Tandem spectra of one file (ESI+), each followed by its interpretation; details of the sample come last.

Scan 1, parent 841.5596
strong (>30%): 841.5612 [C44H82NaO13+ precursor]
medium (5-30%): 497.3058 [C25H46NaO8+] 367.2433 [C19H36NaO5+] 313.2716 [C19H37O3+] 585.3226 [C28H50NaO11+]
weak (<5%): 314.2747 95.0849 [C7H11+] 81.0695 [C6H9+] 109.1007 [C8H13+] 626.4611 85.0279 [C4H5O2+] 91.0385 [C3H7O3+] 71.0852 [C5H11+] 67.0540 [C5H7+]
Annotation: Ion C44H82NaO13+, likely [M+Na]+ of C44H82O13; structure open. Retention 715 s.

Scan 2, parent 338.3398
strong (>30%): 338.3396 [C22H44NO+ precursor] 83.0850 [C6H11+] 97.1006 [C7H13+] 69.0695 [C5H9+] 321.3132 [C22H41O+]
medium (5-30%): 57.0698 [C4H9+] 81.0695 [C6H9+] 303.3029 [C22H39+] 95.0849 [C7H11+] 111.1161 [C8H15+] 71.0851 [C5H11+] 109.1005 [C8H13+] 135.1160 [C10H15+] 114.0907 [C6H12NO+]
Annotation: Ion C22H44NO+, likely [M+H]+ of C22H43NO; structure open. Class: Fatty Acyls. Retention 716 s.

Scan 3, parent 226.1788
strong (>30%): 90.9761 226.1790 [C13H24NO2+ precursor]
medium (5-30%): 81.0694 [C6H9+] 95.0849 [C7H11+] 173.1315 [C13H17+] 180.1737 [C12H22N+] 107.0849 [C8H11+] 163.1471 [C12H19+] 83.0850 [C6H11+] 131.0849 [C10H11+] 67.0540 [C5H7+] 93.0694 [C7H9+] 158.9631 121.1005
Annotation: Ion formula probably C13H24NO2+. Retention 716 s.

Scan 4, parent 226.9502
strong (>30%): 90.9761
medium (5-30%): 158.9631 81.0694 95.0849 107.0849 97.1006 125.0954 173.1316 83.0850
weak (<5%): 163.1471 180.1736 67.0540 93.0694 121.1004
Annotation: Probably not a sample metabolite as such: salt cluster ion, C3H3O6Na4+. Retention 716 s.

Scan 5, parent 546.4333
strong (>30%): 313.2717 [C19H37O3+] 497.3811 [C29H53O6+] 259.1525 [C13H23O5+] 125.0953 [C8H13O+]
medium (5-30%): 203.1260 [C10H19O4+] 95.0849 [C7H11+] 227.1265 [C12H19O4+] 97.1005 [C7H13+] 57.0698 [C4H9+] 71.0852 [C5H11+] 81.0694 [C6H9+] 109.1007 [C8H13+] 189.1108 [C9H17O4+] 83.0850 [C6H11+]
Annotation: Ion formula probably C30H60NO7+. Retention 717 s.

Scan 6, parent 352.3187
strong (>30%): 335.2924 [C22H39O2+] 95.0849 [C7H11+] 81.0694 [C6H9+] 109.1006 [C8H13+] 67.0539 [C5H7+]
medium (5-30%): 123.1161 [C9H15+] 352.3189 [C22H42NO2+ precursor] 83.0850 [C6H11+] 97.1006 [C7H13+] 69.0695 [C5H9+] 57.0698 [C4H9+] 121.1004 317.2820 [C22H37O+] 137.1316 [C10H17+]
Annotation: A weak lead: FA 22:3, C22H38O2, [M+NH4]+. Retention 718 s.

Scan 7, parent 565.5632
strong (>30%): 310.3086 [C20H40NO+] 282.2776 [C18H36NO+]
medium (5-30%): 309.3245 [C20H41N2+] 281.2935 [C18H37N2+] 299.3039 [C18H39N2O+] 327.3350 [C20H43N2O+] 565.5624 [C36H73N2O2+ precursor]
weak (<5%): 193.1211
Annotation: Likely N-[2-(hexadecanoylamino)ethyl]octadecanamide, CCCCCCCCCCCCCCCCCC(=O)NCCNC(=O)CCCCCCCCCCCCCCC or a close isomer (C36H72N2O2, [M+H]+). Retention 718 s.
Ranked candidates for C36H72N2O2 [M+H]+: N-[2-(hexadecanoylamino)ethyl]octadecanamide, CCCCCCCCCCCCCCCCCC(=O)NCCNC(=O)CCCCCCCCCCCCCCC, p=0.73 | other, p=0.27

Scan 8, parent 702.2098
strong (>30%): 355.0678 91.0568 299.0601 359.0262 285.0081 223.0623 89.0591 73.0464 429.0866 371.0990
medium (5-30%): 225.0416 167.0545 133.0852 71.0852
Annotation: Likely siloxane background ion. Retention 721 s.

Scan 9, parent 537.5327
strong (>30%): 282.2776 [C18H36NO+] 225.1084
medium (5-30%): 281.2938 [C18H37N2+] 299.3042 [C18H39N2O+] 537.5350 [C34H69N2O2+ precursor] 281.1345 313.2717
weak (<5%): 71.0851 [C5H11+] 89.0592 57.0700 95.0850 85.1005 327.0761 109.1007
Annotation: [M+H]+ of C34H68N2O2; a weak lead is N-[2-(hexadecanoylamino)ethyl]hexadecanamide, CCCCCCCCCCCCCCCC(=O)NCCNC(=O)CCCCCCCCCCCCCCC or something close to it. Retention 721 s.
Ranked candidates for C34H68N2O2 [M+H]+: N-[2-(hexadecanoylamino)ethyl]hexadecanamide, CCCCCCCCCCCCCCCC(=O)NCCNC(=O)CCCCCCCCCCCCCCC, p=0.70 | 2-hexyl-N-[2-(2-hexyldecanoylamino)ethyl]decanamide, CCCCCCCCC(CCCCCC)C(=O)NCCNC(=O)C(CCCCCC)CCCCCCCC, p=0.04 | other, p=0.26

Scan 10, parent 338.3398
strong (>30%): 338.3397 [C22H44NO+ precursor] 83.0850 [C6H11+] 97.1006 [C7H13+] 69.0696 [C5H9+] 321.3134 [C22H41O+]
medium (5-30%): 57.0699 [C4H9+] 303.3030 [C22H39+] 95.0850 [C7H11+] 111.1162 [C8H15+] 71.0852 [C5H11+] 81.0694 [C6H9+] 135.1161 [C10H15+] 114.0907 [C6H12NO+] 121.1005
Annotation: Ion C22H44NO+, likely [M+H]+ of C22H43NO; structure open. Retention 722 s.

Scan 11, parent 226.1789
strong (>30%): 90.9761 226.1791 [C13H24NO2+ precursor]
medium (5-30%): 81.0694 [C6H9+] 95.0849 [C7H11+] 173.1315 [C13H17+] 180.1736 [C12H22N+] 163.1472 [C12H19+] 107.0849 [C8H11+] 83.0850 [C6H11+] 93.0694 [C7H9+] 67.0539 [C5H7+] 121.1004 158.9632 131.0848 [C10H11+]
Annotation: Ion formula probably C13H24NO2+. Retention 722 s.

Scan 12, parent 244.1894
strong (>30%): 107.9662 226.1787 [C13H24NO2+] 90.9761
medium (5-30%): 163.1471 [C12H19+] 83.0850 [C6H11+] 81.0694 [C6H9+] 181.1575 [C12H21O+] 97.1006 [C7H13+] 180.1736 [C12H22N+] 95.0849 [C7H11+] 121.1005 107.0849 [C8H11+] 69.0696 [C5H9+] 173.1316 [C13H17+]
Annotation: Ion C13H26NO3+, likely [M+H]+ of C13H25NO3; structure open. Retention 726 s.
Ranked candidates for C13H25NO3 [M+H]+: 13-amino-13-oxotridecanoic acid, NC(=O)CCCCCCCCCCCC(=O)O (in silico), p=0.12 | other, p=0.88

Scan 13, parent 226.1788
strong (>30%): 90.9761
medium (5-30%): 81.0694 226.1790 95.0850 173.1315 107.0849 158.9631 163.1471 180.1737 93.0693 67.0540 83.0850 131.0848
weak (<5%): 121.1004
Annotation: Ion formula probably C13H24NO2+. Retention 729 s.

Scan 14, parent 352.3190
strong (>30%): 335.2925 [C22H39O2+] 95.0850 [C7H11+] 81.0694 [C6H9+] 109.1006 [C8H13+] 67.0540 [C5H7+] 123.1161 [C9H15+]
medium (5-30%): 352.3192 [C22H42NO2+ precursor] 83.0850 [C6H11+] 69.0696 [C5H9+] 317.2823 [C22H37O+] 57.0699 [C4H9+] 97.1006 [C7H13+] 121.1005 137.1318 [C10H17+]
Annotation: A weak lead: FA 22:3, C22H38O2, [M+NH4]+. Retention 731 s.

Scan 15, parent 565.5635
strong (>30%): 282.2776 [C18H36NO+] 310.3087 [C20H40NO+] 281.2936 [C18H37N2+]
medium (5-30%): 309.3246 [C20H41N2+] 327.3351 [C20H43N2O+] 299.3040 [C18H39N2O+] 565.5628 [C36H73N2O2+ precursor]
weak (<5%): 71.9267 89.0591
Annotation: Likely N-[2-(hexadecanoylamino)ethyl]octadecanamide, CCCCCCCCCCCCCCCCCC(=O)NCCNC(=O)CCCCCCCCCCCCCCC or a close isomer (C36H72N2O2, [M+H]+). Class: Fatty Acyls. Retention 731 s.
Ranked candidates for C36H72N2O2 [M+H]+: N-[2-(hexadecanoylamino)ethyl]octadecanamide, CCCCCCCCCCCCCCCCCC(=O)NCCNC(=O)CCCCCCCCCCCCCCC, p=0.73 | other, p=0.27

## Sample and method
Source given for the study: environmental samples
Preparation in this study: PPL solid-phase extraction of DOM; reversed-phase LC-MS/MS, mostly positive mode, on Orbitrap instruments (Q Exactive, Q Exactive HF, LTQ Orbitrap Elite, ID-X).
Extract: PPL solid-phase extraction
Method: laboratory 30
Material: algae extract 45% in marine DOM
Dataset: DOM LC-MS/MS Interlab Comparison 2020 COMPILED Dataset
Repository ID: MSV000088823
